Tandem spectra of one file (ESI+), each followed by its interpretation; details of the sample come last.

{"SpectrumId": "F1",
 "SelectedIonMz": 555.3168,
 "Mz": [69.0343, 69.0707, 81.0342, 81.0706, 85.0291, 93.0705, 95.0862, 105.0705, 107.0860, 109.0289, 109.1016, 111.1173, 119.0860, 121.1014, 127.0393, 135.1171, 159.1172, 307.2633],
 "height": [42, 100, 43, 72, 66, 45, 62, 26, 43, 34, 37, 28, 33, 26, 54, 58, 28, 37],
 "label": ["C4H5O+", "C5H9+", "C5H5O+", "C6H9+", "C4H5O2+", "C7H9+", "C7H11+", "C8H9+", "C8H11+", "C6H5O2+", "C8H13+", "C8H15+", "C9H11+", "C9H13+", "C6H7O3+", "C10H15+", "C12H15+", "C20H35O2+"]}
Annotation: Ion C29H47O10+, likely [M+H]+ of C29H46O10; structure open. Likely class: Prenol lipids. CE 27.5.

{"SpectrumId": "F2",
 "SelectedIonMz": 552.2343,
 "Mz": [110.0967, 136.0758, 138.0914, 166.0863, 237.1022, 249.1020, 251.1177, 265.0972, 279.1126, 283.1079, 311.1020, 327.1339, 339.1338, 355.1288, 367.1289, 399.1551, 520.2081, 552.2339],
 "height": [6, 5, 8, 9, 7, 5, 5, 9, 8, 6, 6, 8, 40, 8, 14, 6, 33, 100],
 "label": ["C7H12N+", "C8H10NO+", "C8H12NO+", "C9H12NO2+", "C15H13N2O+", "C16H13N2O+", "C16H15N2O+", "C16H13N2O2+", "C17H15N2O2+", "C16H15N2O3+", "", "C18H19N2O4+", "C19H19N2O4+", "C19H19N2O5+", "C20H19N2O5+", "C21H23N2O6+", "C28H30N3O7+", "C29H34N3O8+ precursor"]}
Annotation: Ion C29H34N3O8+, likely [M+H]+ of C29H33N3O8; structure open. CE 27.5.

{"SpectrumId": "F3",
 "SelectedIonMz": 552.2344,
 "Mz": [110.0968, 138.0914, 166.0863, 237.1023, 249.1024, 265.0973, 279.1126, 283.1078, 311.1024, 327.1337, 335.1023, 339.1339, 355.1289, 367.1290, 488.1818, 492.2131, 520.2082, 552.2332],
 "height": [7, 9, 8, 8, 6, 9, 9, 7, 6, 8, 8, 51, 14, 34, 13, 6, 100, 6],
 "label": ["C7H12N+", "C8H12NO+", "C9H12NO2+", "C15H13N2O+", "C16H13N2O+", "C16H13N2O2+", "C17H15N2O2+", "C16H15N2O3+", "C17H15N2O4+", "C18H19N2O4+", "C19H15N2O4+", "C19H19N2O4+", "C19H19N2O5+", "C20H19N2O5+", "C27H26N3O6+", "C27H30N3O6+", "C28H30N3O7+", "C29H34N3O8+ precursor"]}
Annotation: Ion C29H34N3O8+, likely [M+H]+ of C29H33N3O8; structure open. CE 27.5.

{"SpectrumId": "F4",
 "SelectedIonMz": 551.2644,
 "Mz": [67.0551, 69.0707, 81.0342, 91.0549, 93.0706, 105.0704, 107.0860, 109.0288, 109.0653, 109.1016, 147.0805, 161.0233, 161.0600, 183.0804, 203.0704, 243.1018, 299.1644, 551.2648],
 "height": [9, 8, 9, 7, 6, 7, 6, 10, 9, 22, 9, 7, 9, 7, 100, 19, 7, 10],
 "label": ["C5H7+", "C5H9+", "C5H5O+", "C7H7+", "C7H9+", "C8H9+", "C8H11+", "C6H5O2+", "C7H9O+", "C8H13+", "C10H11O+", "C9H5O3+", "C10H9O2+", "C13H11O+", "C12H11O3+", "C15H15O3+", "C19H23O3+", "C32H39O8+ precursor"]}
Annotation: Ion C32H39O8+, likely [M+H]+ of C32H38O8; structure open. CE 27.5.

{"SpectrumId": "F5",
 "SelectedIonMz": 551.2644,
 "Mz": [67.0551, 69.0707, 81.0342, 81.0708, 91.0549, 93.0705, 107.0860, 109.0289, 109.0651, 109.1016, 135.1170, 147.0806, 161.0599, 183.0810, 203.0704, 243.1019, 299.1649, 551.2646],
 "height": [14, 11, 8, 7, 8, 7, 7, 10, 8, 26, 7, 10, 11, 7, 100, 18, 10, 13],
 "label": ["C5H7+", "C5H9+", "C5H5O+", "C6H9+", "C7H7+", "C7H9+", "C8H11+", "C6H5O2+", "C7H9O+", "C8H13+", "C10H15+", "C10H11O+", "C10H9O2+", "C13H11O+", "C12H11O3+", "C15H15O3+", "C19H23O3+", "C32H39O8+ precursor"]}
Annotation: Ion C32H39O8+, likely [M+H]+ of C32H38O8; structure open. CE 27.5.

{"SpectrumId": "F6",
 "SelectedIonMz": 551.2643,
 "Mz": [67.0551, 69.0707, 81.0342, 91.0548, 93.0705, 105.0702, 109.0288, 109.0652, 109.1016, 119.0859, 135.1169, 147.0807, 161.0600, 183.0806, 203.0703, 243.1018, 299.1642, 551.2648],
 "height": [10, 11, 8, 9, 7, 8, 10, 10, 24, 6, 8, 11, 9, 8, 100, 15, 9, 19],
 "label": ["C5H7+", "C5H9+", "C5H5O+", "C7H7+", "C7H9+", "C8H9+", "C6H5O2+", "C7H9O+", "C8H13+", "C9H11+", "C10H15+", "C10H11O+", "C10H9O2+", "C13H11O+", "C12H11O3+", "C15H15O3+", "C19H23O3+", "C32H39O8+ precursor"]}
Annotation: Ion C32H39O8+, likely [M+H]+ of C32H38O8; structure open. CE 27.5.

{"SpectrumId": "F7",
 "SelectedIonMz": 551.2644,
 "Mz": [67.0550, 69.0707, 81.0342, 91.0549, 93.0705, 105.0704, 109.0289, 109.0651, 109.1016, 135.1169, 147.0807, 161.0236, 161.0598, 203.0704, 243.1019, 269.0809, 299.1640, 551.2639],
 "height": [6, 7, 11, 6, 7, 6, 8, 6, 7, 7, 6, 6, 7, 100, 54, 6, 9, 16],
 "label": ["C5H7+", "C5H9+", "C5H5O+", "C7H7+", "C7H9+", "C8H9+", "C6H5O2+", "C7H9O+", "C8H13+", "C10H15+", "C10H11O+", "C9H5O3+", "C10H9O2+", "C12H11O3+", "C15H15O3+", "C16H13O4+", "C19H23O3+", "C32H39O8+ precursor"]}
Annotation: Ion C32H39O8+, likely [M+H]+ of C32H38O8; structure open. CE 27.5.

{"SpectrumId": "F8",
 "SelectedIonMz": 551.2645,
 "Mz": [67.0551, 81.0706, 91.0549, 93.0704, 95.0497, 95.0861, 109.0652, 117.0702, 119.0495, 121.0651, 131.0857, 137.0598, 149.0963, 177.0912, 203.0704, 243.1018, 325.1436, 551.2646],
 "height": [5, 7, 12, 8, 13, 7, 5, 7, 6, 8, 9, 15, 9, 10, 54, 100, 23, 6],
 "label": ["C5H7+", "C6H9+", "C7H7+", "C7H9+", "C6H7O+", "C7H11+", "C7H9O+", "C9H9+", "C8H7O+", "C8H9O+", "C10H11+", "C8H9O2+", "C10H13O+", "C11H13O2+", "C12H11O3+", "C15H15O3+", "C20H21O4+", "C32H39O8+ precursor"]}
Annotation: Tentative composition C32H39O8+. CE 27.5.

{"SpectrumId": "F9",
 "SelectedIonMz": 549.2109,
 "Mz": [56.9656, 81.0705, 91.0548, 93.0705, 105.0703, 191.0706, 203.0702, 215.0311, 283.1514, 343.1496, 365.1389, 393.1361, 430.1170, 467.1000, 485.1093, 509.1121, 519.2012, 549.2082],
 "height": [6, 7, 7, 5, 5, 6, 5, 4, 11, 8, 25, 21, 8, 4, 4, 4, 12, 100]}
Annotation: Precursor loses CH2O to 519.2012. Fragments with one fitting formula: 105.0703 C8H9+, 93.0705 C7H9+, 91.0548 C7H7+. Possible markers: 91.0548 (benzyl or tropylium). Formula: undetermined. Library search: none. CE 27.5.

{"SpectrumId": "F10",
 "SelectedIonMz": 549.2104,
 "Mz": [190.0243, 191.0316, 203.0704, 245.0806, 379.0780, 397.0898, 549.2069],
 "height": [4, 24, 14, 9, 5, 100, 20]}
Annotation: Candidate ion formulas, none certain: C29H34NaO9+ (73% of fragment height). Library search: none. CE 27.5.

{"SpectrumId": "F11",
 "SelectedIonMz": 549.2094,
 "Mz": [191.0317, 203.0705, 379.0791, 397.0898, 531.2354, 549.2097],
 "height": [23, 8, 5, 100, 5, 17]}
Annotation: Candidate ion formulas, none certain: C29H34NaO9+ (79% of fragment height). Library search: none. CE 27.5.

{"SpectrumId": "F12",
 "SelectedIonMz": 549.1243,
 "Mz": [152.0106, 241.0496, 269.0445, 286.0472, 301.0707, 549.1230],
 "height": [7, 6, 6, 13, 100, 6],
 "label": ["", "C14H9O4+", "C15H9O5+", "C15H10O6+•", "C16H13O6+", "C25H25O14+ precursor"]}
Annotation: Tentatively COc1ccc(-c2coc3cc(OC4OC(COC(=O)CC(=O)O)C(O)C(O)C4O)cc(O)c3c2=O)cc1O or a related isomer (C25H24O14, [M+H]+). CE 27.5.

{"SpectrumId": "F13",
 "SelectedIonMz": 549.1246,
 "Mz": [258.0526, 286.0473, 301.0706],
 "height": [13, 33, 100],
 "label": ["C14H10O5+•", "C15H10O6+•", "C16H13O6+"]}
Annotation: Tentatively COc1ccc(-c2coc3cc(OC4OC(COC(=O)CC(=O)O)C(O)C(O)C4O)cc(O)c3c2=O)cc1O or a related isomer (C25H24O14, [M+H]+). CE 27.5.

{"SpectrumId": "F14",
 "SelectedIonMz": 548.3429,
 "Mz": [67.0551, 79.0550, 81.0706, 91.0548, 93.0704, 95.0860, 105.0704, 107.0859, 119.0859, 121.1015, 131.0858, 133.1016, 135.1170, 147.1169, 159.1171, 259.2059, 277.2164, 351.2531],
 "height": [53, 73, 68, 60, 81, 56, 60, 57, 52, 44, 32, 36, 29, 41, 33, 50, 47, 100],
 "label": ["C5H7+", "C6H7+", "C6H9+", "C7H7+", "C7H9+", "C7H11+", "C8H9+", "C8H11+", "C9H11+", "C9H13+", "C10H11+", "C10H13+", "C10H15+", "C11H15+", "C12H15+", "C18H27O+", "C18H29O2+", "C21H35O4+"]}
Annotation: A weak lead: MGMG 18:3;O, C27H46O10, [M+NH4]+. CE 27.5.

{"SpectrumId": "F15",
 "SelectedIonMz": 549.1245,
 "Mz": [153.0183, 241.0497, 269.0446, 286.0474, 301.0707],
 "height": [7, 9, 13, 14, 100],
 "label": ["C7H5O4+", "C14H9O4+", "C15H9O5+", "C15H10O6+•", "C16H13O6+"]}
Annotation: Tentatively COc1ccc(-c2coc3cc(OC4OC(COC(=O)CC(=O)O)C(O)C(O)C4O)cc(O)c3c2=O)cc1O or a related isomer (C25H24O14, [M+H]+). CE 27.5.

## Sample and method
Source given for the study: Amorpha fruticosa
Mass spectrometer: Q Exactive
Title: Reference metabolome of Amorpha fruticosa, several tissues, redundant spectra removed
